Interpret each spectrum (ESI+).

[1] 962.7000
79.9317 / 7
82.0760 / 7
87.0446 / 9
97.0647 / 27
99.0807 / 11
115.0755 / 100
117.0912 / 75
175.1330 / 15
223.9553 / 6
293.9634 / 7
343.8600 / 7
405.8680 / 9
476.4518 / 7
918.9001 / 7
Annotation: Small ions: 117.0912 C6H13O2+, 115.0755 C6H11O2+, 99.0807 C6H11O+, 87.0446 C4H7O2+. Formula: undetermined. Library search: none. Retention 5.4 min.

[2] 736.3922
95.0492 / 31 "C6H7O+"
97.0649 / 21 "C6H9O+"
111.0803 / 18 "C7H11O+"
123.0804 / 10 "C8H11O+"
135.0805 / 7 "C9H11O+"
139.0753 / 11 "C8H11O2+"
161.0965 / 23 "C11H13O+"
163.1118 / 8 "C11H15O+"
165.0916 / 13 "C10H13O2+"
173.0959 / 7 "C12H13O+"
175.1119 / 8 "C12H15O+"
177.1275 / 7 "C12H17O+"
187.1117 / 14 "C13H15O+"
191.1061 / 11 "C12H15O2+"
297.1852 / 16 "C20H25O2+"
315.1953 / 10 "C20H27O3+"
323.2014 / 8 "C22H27O2+"
341.2115 / 12 "C22H29O3+"
443.2564 / 8
461.2694 / 43
479.2797 / 100 "C30H39O5+"
497.2901 / 87 "C30H41O6+"
Annotation: Likely Elaterinide, CC(=O)OC(C)(C)C=CC(=O)C(C)(O)C1C(O)CC2(C)C3CC=C4C(C=C(OC5OC(CO)C(O)C(O)C5O)C(=O)C4(C)C)C3(C)C(=O)CC12C or a close isomer (C38H54O13, [M+NH4]+). Likely class: Steroids and steroid derivatives. Confidence 0.89. Retention 3.7 min.
Chance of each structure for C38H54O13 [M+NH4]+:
  Elaterinide, CC(=O)OC(C)(C)C=CC(=O)C(C)(O)C1C(O)CC2(C)C3CC=C4C(C=C(OC5OC(CO)C(O)C(O)C5O)C(=O)C4(C)C)C3(C)C(=O)CC12C: 0.35
  other: 0.65

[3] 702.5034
76.0582 / 4
79.0544 / 7 "C6H7+"
81.0701 / 28 "C6H9+"
83.0858 / 9 "C6H11+"
93.0700 / 23 "C7H9+"
95.0855 / 29 "C7H11+"
105.0700 / 6 "C8H9+"
107.0855 / 10 "C8H11+"
109.1013 / 17 "C8H13+"
121.1010 / 19 "C9H13+"
135.1169 / 10 "C10H15+"
140.0132 / 5
169.0269 / 5 "C4H10O5P+"
183.9554 / 5
304.0758 / 5
507.9319 / 6
573.4895 / 100 "C37H65O4+"
Annotation: Tentatively CCC=CCC=CCC=CCCCCCCCC(=O)OC(COC(=O)CCCCCCCCCCCCCCC)COP(=O)(O)OC or a related isomer (C38H69O8P, [M+NH4]+). Likely class: Glycerophospholipids. Confidence 0.59. Retention 6.5 min.
Chance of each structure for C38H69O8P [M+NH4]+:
  CCC=CCC=CCC=CCCCCCCCC(=O)OC(COC(=O)CCCCCCCCCCCCCCC)COP(=O)(O)OC: 0.59
  CCC=CCC=CCC=CCCCCCCCC(=O)OCC(COP(=O)(O)OC)OC(=O)CCCCCCCCCCCCCCC (in silico): 0.04
  other: 0.37

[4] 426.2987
75.0444 / 98 "C3H7O2+"
81.0702 / 5 "C6H9+"
83.0856 / 12 "C6H11+"
85.1014 / 32 "C6H13+"
89.0600 / 18 "C4H9O2+"
95.0857 / 5 "C7H11+"
97.1013 / 12 "C7H13+"
98.9843 / 58 "H4O4P+"
99.1166 / 3
103.0391 / 4
124.0160 / 5 "C2H7NO3P+"
133.0860 / 4 "C6H13O3+"
142.0268 / 16 "C2H9NO4P+"
155.0107 / 32 "C3H8O5P+"
173.0212 / 25 "C3H10O6P+"
251.3066 / 3
285.2794 / 55 "C18H37O2+"
383.2106 / 5
383.2566 / 100 "C18H40O6P+ loss of C2H5N"
390.3474 / 4
408.2872 / 6 "C20H43NO5P+ loss of H2O"
426.2953 / 14 "C20H45NO6P+ (precursor)"
Annotation: Tentatively the lipid LPE O-15:0 (C20H44NO6P, [M+H]+). Confidence 0.64. Retention 5.0 min.

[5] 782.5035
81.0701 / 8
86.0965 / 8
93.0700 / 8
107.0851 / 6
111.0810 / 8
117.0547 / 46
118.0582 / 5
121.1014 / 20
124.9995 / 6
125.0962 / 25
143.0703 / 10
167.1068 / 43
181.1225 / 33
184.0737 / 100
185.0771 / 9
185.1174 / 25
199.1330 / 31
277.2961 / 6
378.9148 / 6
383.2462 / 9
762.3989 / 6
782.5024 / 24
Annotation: Small ions: 121.1014 C9H13+, 117.0547 C5H9O3+, 111.0810 C7H11O+, 107.0851 C8H11+, 93.0700 C7H9+, 86.0965 C5H12N+, 81.0701 C6H9+. Formula: undetermined. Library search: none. Retention 6.0 min.

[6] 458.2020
81.0337 / 23 "C5H5O+"
85.0286 / 86 "C4H5O2+"
87.0078 / 35 "C3H3O3+"
97.0284 / 56 "C5H5O2+"
99.0441 / 21 "C5H7O2+"
99.9524 / 2
105.0184 / 68 "C3H5O4+"
105.0703 / 3
108.0446 / 13
109.0286 / 40 "C6H5O2+"
126.0553 / 10
127.0390 / 100 "C6H7O3+"
129.0188 / 3
145.0496 / 42 "C6H9O4+"
147.0284 / 3
147.1174 / 8 "C11H15+"
159.0292 / 31 "C6H7O5+"
213.0394 / 9 "C9H9O6+"
230.0656 / 4 "C9H12NO6+"
231.0490 / 22 "C9H11O7+"
248.0772 / 9 "C9H14NO7+"
261.1485 / 3
Annotation: Ion C21H32NO10+, likely [M+NH4]+ of C21H28O10; structure open. Confidence 0.86. Retention 3.6 min.

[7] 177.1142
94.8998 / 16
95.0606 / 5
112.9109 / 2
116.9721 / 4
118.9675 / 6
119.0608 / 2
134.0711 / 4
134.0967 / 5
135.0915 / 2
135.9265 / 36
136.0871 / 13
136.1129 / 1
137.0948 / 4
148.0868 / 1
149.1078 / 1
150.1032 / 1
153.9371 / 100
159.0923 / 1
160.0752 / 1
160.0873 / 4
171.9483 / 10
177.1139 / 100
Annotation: Composition C9H13N4+; not identified further. This scan alone may not settle the call. Retention 7.7 min.

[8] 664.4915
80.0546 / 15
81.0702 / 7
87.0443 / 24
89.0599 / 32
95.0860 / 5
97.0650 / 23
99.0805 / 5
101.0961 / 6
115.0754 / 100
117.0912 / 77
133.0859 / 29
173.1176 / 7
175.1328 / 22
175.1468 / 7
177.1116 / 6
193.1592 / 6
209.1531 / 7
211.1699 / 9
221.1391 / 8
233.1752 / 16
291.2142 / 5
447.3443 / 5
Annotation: Ranked ion formulas (unconfirmed): C35H71NO8P+ (89% of fragment height). The first would be C35H70NO8P as [M+H]+. Assuming C35H71NO8P+: fragments: 233.1752 C12H25O4+, 211.1699 C13H23O2+, 209.1531 C13H21O2+, 193.1592 C13H21O+, 175.1328 C9H19O3+, 173.1176 C9H17O3+, 117.0912 C6H13O2+, 115.0754 C6H11O2+, 101.0961 C6H13O+, 99.0805 C6H11O+, 97.0650 C6H9O+, 95.0860 C7H11+, 87.0443 C4H7O2+, 81.0702 C6H9+. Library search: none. Retention 5.9 min.

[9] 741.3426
83.0100 / 3 "C2H4NaO2+"
134.0986 / 4
144.8739 / 3
145.0231 / 4
181.8651 / 4
338.2273 / 4
349.1257 / 36 "C16H22NaO7+"
397.7921 / 4
484.3120 / 6
664.1310 / 4
681.3237 / 59 "C36H50NaO11+ loss of C2H4O2"
741.3472 / 100 "C38H54NaO13+ (precursor)"
Annotation: Tentatively Elaterinide, CC(=O)OC(C)(C)C=CC(=O)C(C)(O)C1C(O)CC2(C)C3CC=C4C(C=C(OC5OC(CO)C(O)C(O)C5O)C(=O)C4(C)C)C3(C)C(=O)CC12C or a related isomer (C38H54O13, [M+Na]+). This scan alone may not settle the call. Confidence 0.60. Retention 3.7 min.
Chance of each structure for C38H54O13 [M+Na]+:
  Elaterinide, CC(=O)OC(C)(C)C=CC(=O)C(C)(O)C1C(O)CC2(C)C3CC=C4C(C=C(OC5OC(CO)C(O)C(O)C5O)C(=O)C4(C)C)C3(C)C(=O)CC12C: 0.60
  other: 0.40

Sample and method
Organism or sample type: Cucumis melo
MS platform: Q Exactive
Treatment: Pseudomonas 1606
Material: root
Study: bacterized plants
Accession: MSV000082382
